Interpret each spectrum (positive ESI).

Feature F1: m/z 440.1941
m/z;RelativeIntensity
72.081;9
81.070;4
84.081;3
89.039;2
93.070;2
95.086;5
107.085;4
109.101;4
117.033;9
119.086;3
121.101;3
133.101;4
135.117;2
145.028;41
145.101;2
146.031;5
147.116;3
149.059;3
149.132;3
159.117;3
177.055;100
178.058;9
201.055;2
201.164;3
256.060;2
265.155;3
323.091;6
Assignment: Reads as metal adduct ion. Confidence 0.59. Retention time: 3.5 min.

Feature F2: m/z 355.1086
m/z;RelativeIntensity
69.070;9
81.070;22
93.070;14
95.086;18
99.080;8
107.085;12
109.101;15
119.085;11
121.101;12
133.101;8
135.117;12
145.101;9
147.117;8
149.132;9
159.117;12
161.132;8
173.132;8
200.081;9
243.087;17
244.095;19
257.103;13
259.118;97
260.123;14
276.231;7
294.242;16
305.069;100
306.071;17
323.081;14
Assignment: Ion C14H19N4O5S+, likely [M+H]+ of C14H18N4O5S; structure open. Confidence 0.80. Retention time: 3.5 min.
Peak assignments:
m/z 323.081 C13H15N4O4S+ loss of CH4O
m/z 305.069 C13H13N4O3S+ loss of CH6O2
m/z 259.118 C13H15N4O2+ loss of CH4O3S
m/z 257.103 C13H13N4O2+ loss of CH6O3S
m/z 244.095 C12H12N4O2+•
m/z 243.087 C12H11N4O2+
m/z 200.081 C11H10N3O+
m/z 161.132 C12H17+
m/z 159.117 C12H15+
m/z 149.132 C11H17+
m/z 147.117 C11H15+
m/z 145.101 C11H13+
m/z 135.117 C10H15+
m/z 133.101 C10H13+
m/z 121.101 C9H13+
m/z 119.085 C9H11+
m/z 109.101 C8H13+
m/z 107.085 C8H11+
m/z 99.080 C6H11O+
m/z 95.086 C7H11+
m/z 93.070 C7H9+
m/z 81.070 C6H9+
m/z 69.070 C5H9+

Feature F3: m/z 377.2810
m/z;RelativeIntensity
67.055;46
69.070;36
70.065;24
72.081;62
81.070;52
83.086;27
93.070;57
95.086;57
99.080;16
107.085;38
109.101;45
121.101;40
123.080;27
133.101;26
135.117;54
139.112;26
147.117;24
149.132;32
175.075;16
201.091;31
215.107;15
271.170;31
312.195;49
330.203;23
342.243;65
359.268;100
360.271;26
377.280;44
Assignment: Ion formula probably C22H37N2O3+. This scan alone may not settle the call. Confidence 0.77. Retention time: 3.6 min.
Candidates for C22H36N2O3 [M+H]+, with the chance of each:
10% CC(=NO)C1CCC2C3CCC4CC(=NO)CCC4(C)C3C(C)(O)CC12C
90% something else
Peak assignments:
m/z 377.280 precursor
m/z 359.268 C22H35N2O2+ loss of H2O
m/z 342.243 C22H32NO2+ loss of H2O + NH3
m/z 201.091 C13H13O2+
m/z 175.075 C11H11O2+
m/z 149.132 C11H17+
m/z 147.117 C11H15+
m/z 139.112 C9H15O+
m/z 135.117 C10H15+
m/z 133.101 C10H13+
m/z 123.080 C8H11O+
m/z 121.101 C9H13+
m/z 109.101 C8H13+
m/z 107.085 C8H11+
m/z 99.080 C6H11O+
m/z 95.086 C7H11+
m/z 93.070 C7H9+
m/z 83.086 C6H11+
m/z 81.070 C6H9+
m/z 72.081 C4H10N+
m/z 70.065 C4H8N+
m/z 69.070 C5H9+
m/z 67.055 C5H7+

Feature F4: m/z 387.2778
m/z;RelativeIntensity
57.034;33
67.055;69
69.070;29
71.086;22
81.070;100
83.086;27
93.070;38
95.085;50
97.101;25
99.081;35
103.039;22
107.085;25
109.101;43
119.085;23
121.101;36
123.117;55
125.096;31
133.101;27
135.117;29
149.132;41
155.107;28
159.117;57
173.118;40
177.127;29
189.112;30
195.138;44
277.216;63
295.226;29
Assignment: Low-mass fragments fit 159.117 C12H15+, 155.107 C9H15O2+, 149.132 C11H17+, 135.117 C10H15+, 133.101 C10H13+, 123.117 C9H15+, 121.101 C9H13+, 119.085 C9H11+, 109.101 C8H13+, 107.085 C8H11+, 103.039 C4H7O3+, 97.101 C7H13+, 95.085 C7H11+, 93.070 C7H9+, 83.086 C6H11+, 81.070 C6H9+, 71.086 C5H11+, 69.070 C5H9+, 67.055 C5H7+, 57.034 C3H5O+. No confident formula. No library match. Retention time: 3.7 min.

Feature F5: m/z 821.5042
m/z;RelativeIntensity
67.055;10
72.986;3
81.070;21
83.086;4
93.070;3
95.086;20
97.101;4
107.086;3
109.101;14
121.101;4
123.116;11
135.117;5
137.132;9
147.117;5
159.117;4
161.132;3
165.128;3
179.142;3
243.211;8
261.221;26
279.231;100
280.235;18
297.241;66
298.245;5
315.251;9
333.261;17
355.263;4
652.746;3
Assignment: Low-mass fragments fit 137.132 C10H17+, 123.116 C9H15+, 109.101 C8H13+, 95.086 C7H11+, 81.070 C6H9+, 67.055 C5H7+. No confident formula. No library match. Retention time: 3.8 min.

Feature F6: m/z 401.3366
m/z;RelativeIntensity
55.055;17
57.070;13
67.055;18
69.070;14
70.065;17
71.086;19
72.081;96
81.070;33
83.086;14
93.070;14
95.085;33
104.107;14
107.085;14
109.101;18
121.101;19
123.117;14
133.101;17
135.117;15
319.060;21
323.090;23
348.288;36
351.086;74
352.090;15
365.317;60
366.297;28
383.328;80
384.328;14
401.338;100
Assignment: Ion formula probably C22H45N2O4+. Confidence 0.55. Retention time: 3.8 min.
Peak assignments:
m/z 401.338 precursor
m/z 383.328 C22H43N2O3+ loss of H2O
m/z 365.317 C22H41N2O2+ loss of 2 H2O
m/z 348.288 C22H38NO2+ loss of 2 H2O + NH3
m/z 135.117 C10H15+
m/z 133.101 C10H13+
m/z 123.117 C9H15+
m/z 121.101 C9H13+
m/z 109.101 C8H13+
m/z 107.085 C8H11+
m/z 104.107 C5H14NO+
m/z 95.085 C7H11+
m/z 93.070 C7H9+
m/z 83.086 C6H11+
m/z 81.070 C6H9+
m/z 72.081 C4H10N+
m/z 71.086 C5H11+
m/z 70.065 C4H8N+
m/z 69.070 C5H9+
m/z 67.055 C5H7+
m/z 57.070 C4H9+
m/z 55.055 C4H7+

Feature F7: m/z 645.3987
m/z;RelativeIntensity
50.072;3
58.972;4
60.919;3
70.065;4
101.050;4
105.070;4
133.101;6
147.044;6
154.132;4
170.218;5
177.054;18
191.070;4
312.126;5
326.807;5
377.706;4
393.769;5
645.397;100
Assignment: Low-mass fragments fit 133.101 C10H13+, 105.070 C8H9+, 70.065 C4H8N+. No confident formula. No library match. Retention time: 3.8 min.

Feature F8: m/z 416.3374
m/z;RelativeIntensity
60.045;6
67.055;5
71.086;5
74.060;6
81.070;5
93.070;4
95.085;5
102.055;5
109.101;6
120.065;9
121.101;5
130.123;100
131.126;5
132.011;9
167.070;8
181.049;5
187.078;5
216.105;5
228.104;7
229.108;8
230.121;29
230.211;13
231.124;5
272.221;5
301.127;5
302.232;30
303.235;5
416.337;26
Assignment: Ion formula probably C23H46NO5+. Confidence 0.69. Retention time: 3.9 min.
Peak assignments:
m/z 416.337 precursor
m/z 302.232 C16H32NO4+
m/z 272.221 C15H30NO3+
m/z 230.211 C13H28NO2+
m/z 167.070 C9H11O3+
m/z 130.123 C7H16NO+
m/z 121.101 C9H13+
m/z 120.065 C4H10NO3+
m/z 109.101 C8H13+
m/z 102.055 C4H8NO2+
m/z 95.085 C7H11+
m/z 93.070 C7H9+
m/z 81.070 C6H9+
m/z 74.060 C3H8NO+
m/z 71.086 C5H11+
m/z 67.055 C5H7+
m/z 60.045 C2H6NO+

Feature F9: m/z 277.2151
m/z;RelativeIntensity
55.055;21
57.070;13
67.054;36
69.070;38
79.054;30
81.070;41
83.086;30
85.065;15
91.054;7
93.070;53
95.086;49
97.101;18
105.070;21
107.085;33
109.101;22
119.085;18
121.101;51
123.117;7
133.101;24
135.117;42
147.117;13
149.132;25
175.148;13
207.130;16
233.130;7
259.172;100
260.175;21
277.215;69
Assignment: The ion is C18H29O2+. Likely class: Fatty Acyls. Confidence 1.00. Retention time: 4.0 min.
Peak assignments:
m/z 277.215 precursor
m/z 175.148 C13H19+
m/z 149.132 C11H17+
m/z 147.117 C11H15+
m/z 135.117 C10H15+
m/z 133.101 C10H13+
m/z 123.117 C9H15+
m/z 121.101 C9H13+
m/z 119.085 C9H11+
m/z 109.101 C8H13+
m/z 107.085 C8H11+
m/z 105.070 C8H9+
m/z 97.101 C7H13+
m/z 95.086 C7H11+
m/z 93.070 C7H9+
m/z 91.054 C7H7+
m/z 85.065 C5H9O+
m/z 83.086 C6H11+
m/z 81.070 C6H9+
m/z 79.054 C6H7+
m/z 69.070 C5H9+
m/z 67.054 C5H7+
m/z 57.070 C4H9+
m/z 55.055 C4H7+

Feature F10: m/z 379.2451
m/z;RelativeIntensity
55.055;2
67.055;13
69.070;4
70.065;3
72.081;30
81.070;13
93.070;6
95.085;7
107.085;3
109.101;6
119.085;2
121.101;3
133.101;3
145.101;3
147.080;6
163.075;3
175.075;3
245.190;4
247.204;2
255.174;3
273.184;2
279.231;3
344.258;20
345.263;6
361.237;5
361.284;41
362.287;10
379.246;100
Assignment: Ion formula probably C20H36NaO5+. This spectrum alone may not be enough to confirm it. Retention time: 4.1 min.

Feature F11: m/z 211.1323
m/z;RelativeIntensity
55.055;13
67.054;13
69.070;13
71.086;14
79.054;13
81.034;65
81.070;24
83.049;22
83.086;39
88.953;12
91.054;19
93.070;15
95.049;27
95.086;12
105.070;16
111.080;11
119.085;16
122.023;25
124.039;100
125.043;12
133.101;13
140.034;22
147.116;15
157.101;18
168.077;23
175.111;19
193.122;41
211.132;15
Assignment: Ion C12H19O3+, likely [M+H]+ of C12H18O3; structure open. Confidence 0.89. Retention time: 4.1 min.
Candidates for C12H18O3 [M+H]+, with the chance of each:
41% 2-furan-octanoic acid, O=C(O)CCCCCCCc1ccco1
4% 7-(2-oxocyclopent-3-en-1-yl)heptanoic acid, O=C(O)CCCCCCC1CC=CC1=O
55% something else
Peak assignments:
m/z 211.132 precursor
m/z 193.122 C12H17O2+ loss of H2O
m/z 175.111 C12H15O+ loss of 2 H2O
m/z 157.101 C12H13+ loss of 3 H2O
m/z 147.116 C11H15+ loss of CH2O2 + H2O
m/z 133.101 C10H13+ loss of C2H6O3
m/z 119.085 C9H11+ loss of C3H8O3
m/z 111.080 C7H11O+
m/z 105.070 C8H9+
m/z 95.086 C7H11+
m/z 95.049 C6H7O+
m/z 93.070 C7H9+
m/z 91.054 C7H7+
m/z 83.086 C6H11+
m/z 83.049 C5H7O+
m/z 81.070 C6H9+
m/z 81.034 C5H5O+
m/z 79.054 C6H7+
m/z 71.086 C5H11+
m/z 69.070 C5H9+
m/z 67.054 C5H7+
m/z 55.055 C4H7+

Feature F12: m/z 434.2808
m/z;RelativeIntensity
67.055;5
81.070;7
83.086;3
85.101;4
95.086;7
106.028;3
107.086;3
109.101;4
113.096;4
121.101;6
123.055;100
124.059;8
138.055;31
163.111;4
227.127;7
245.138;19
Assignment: Low-mass fragments fit 121.101 C9H13+, 95.086 C7H11+, 81.070 C6H9+. No confident formula. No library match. Retention time: 4.2 min.

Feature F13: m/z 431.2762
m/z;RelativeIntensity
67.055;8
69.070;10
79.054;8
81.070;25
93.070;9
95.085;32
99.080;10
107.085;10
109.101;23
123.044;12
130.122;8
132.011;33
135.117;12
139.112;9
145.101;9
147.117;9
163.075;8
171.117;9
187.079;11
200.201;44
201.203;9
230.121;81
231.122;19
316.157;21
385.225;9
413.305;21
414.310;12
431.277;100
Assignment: The ion is C24H40NaO5+. This scan alone may not settle the call. Retention time: 4.4 min.

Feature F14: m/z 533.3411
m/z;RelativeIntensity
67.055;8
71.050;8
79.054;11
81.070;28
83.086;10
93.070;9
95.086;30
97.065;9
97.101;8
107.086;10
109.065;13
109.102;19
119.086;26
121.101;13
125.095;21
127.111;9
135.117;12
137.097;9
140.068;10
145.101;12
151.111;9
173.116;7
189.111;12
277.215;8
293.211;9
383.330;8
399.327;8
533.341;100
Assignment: Low-mass fragments fit 145.101 C11H13+, 137.097 C9H13O+, 135.117 C10H15+, 121.101 C9H13+, 119.086 C9H11+, 109.102 C8H13+, 107.086 C8H11+, 97.101 C7H13+, 95.086 C7H11+, 93.070 C7H9+, 83.086 C6H11+, 81.070 C6H9+, 79.054 C6H7+, 71.050 C4H7O+, 67.055 C5H7+. Tentative formulas, best first: C26H49N2O9+ (score 0.16, explains 96%). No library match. Retention time: 4.4 min.

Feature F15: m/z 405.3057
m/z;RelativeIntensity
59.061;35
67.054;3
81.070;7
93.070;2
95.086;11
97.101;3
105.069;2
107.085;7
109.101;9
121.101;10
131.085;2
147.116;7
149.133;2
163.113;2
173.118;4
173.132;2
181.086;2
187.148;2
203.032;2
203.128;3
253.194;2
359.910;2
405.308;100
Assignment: Ion C22H42N2NaO3+, likely [M+Na]+ of C22H42N2O3; structure open. Another ion of the same compound would help confirm this. Confidence 0.86. Retention time: 4.4 min.
Peak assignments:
m/z 405.308 precursor
m/z 253.194 C19H25+
m/z 187.148 C14H19+
m/z 181.086 C10H13O3+
m/z 173.132 C13H17+
m/z 173.118 C9H17O3+
m/z 149.133 C11H17+
m/z 147.116 C11H15+
m/z 131.085 C10H11+
m/z 121.101 C9H13+
m/z 109.101 C8H13+
m/z 107.085 C8H11+
m/z 105.069 C8H9+
m/z 97.101 C7H13+
m/z 95.086 C7H11+
m/z 93.070 C7H9+
m/z 81.070 C6H9+
m/z 67.054 C5H7+
m/z 59.061 C2H7N2+

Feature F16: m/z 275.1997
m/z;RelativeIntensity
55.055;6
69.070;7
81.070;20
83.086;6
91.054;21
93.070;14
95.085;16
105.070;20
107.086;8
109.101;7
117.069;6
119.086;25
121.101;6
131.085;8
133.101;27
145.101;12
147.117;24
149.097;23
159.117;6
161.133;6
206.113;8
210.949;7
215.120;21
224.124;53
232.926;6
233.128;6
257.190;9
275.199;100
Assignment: The ion is C18H27O2+. May be an in-source fragment. Confidence 1.00. Retention time: 4.5 min.
Peak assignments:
m/z 275.199 precursor
m/z 257.190 C18H25O+ loss of H2O
m/z 161.133 C12H17+
m/z 159.117 C12H15+
m/z 149.097 C10H13O+
m/z 147.117 C11H15+
m/z 145.101 C11H13+
m/z 133.101 C10H13+
m/z 131.085 C10H11+
m/z 121.101 C9H13+
m/z 119.086 C9H11+
m/z 117.069 C9H9+
m/z 109.101 C8H13+
m/z 107.086 C8H11+
m/z 105.070 C8H9+
m/z 95.085 C7H11+
m/z 93.070 C7H9+
m/z 91.054 C7H7+
m/z 83.086 C6H11+
m/z 81.070 C6H9+
m/z 69.070 C5H9+
m/z 55.055 C4H7+

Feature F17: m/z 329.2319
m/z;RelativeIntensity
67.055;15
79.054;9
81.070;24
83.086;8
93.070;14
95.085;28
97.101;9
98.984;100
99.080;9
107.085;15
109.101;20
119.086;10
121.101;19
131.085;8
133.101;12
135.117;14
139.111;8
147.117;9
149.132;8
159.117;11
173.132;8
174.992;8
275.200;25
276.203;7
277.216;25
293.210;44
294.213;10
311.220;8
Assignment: The ion is C18H33O5+. Confidence 0.98. Retention time: 4.6 min.
Peak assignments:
m/z 311.220 C18H31O4+ loss of H2O
m/z 293.210 C18H29O3+ loss of 2 H2O
m/z 275.200 C18H27O2+ loss of 3 H2O
m/z 173.132 C13H17+
m/z 159.117 C12H15+
m/z 149.132 C11H17+
m/z 147.117 C11H15+
m/z 139.111 C9H15O+
m/z 135.117 C10H15+
m/z 133.101 C10H13+
m/z 131.085 C10H11+
m/z 121.101 C9H13+
m/z 119.086 C9H11+
m/z 109.101 C8H13+
m/z 107.085 C8H11+
m/z 99.080 C6H11O+
m/z 97.101 C7H13+
m/z 95.085 C7H11+
m/z 93.070 C7H9+
m/z 83.086 C6H11+
m/z 81.070 C6H9+
m/z 79.054 C6H7+
m/z 67.055 C5H7+

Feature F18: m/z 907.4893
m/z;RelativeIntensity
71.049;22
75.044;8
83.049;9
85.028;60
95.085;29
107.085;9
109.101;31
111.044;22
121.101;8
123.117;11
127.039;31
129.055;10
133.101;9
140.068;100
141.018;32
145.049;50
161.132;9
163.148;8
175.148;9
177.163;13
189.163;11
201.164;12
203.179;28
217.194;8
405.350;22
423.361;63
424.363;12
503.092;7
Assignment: Low-mass fragments fit 163.148 C12H19+, 161.132 C12H17+, 133.101 C10H13+, 123.117 C9H15+, 121.101 C9H13+, 109.101 C8H13+, 107.085 C8H11+, 95.085 C7H11+, 85.028 C4H5O2+, 75.044 C3H7O2+. No confident formula. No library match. Retention time: 4.6 min.

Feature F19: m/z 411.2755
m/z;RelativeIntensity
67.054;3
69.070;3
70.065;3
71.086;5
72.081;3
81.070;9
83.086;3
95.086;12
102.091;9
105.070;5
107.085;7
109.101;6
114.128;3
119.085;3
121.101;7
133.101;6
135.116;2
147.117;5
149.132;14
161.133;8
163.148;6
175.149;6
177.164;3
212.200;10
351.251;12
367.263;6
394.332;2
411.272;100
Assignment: Low-mass fragments fit 163.148 C12H19+, 161.133 C12H17+, 149.132 C11H17+, 147.117 C11H15+, 135.116 C10H15+, 133.101 C10H13+, 121.101 C9H13+, 119.085 C9H11+, 114.128 C7H16N+, 109.101 C8H13+, 107.085 C8H11+, 105.070 C8H9+, 95.086 C7H11+, 83.086 C6H11+, 81.070 C6H9+, 72.081 C4H10N+, 71.086 C5H11+, 70.065 C4H8N+, 69.070 C5H9+, 67.054 C5H7+. No confident formula. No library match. Retention time: 4.9 min.

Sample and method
Organism or sample type: Mus musculus
Mass spectrometer: Q Exactive
Method: C18 UHPLC, Q Exactive, positive mode
Material: feces
Strain: C57BL/6N
Title: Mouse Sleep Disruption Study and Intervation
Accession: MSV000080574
